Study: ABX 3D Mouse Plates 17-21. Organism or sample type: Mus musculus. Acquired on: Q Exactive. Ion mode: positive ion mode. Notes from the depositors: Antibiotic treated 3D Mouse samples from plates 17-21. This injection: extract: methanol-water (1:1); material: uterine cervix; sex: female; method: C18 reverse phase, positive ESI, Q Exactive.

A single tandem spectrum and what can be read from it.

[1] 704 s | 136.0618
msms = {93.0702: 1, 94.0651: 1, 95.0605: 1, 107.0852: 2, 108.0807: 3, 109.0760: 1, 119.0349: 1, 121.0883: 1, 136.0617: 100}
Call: Tentative composition C5H6N5+.
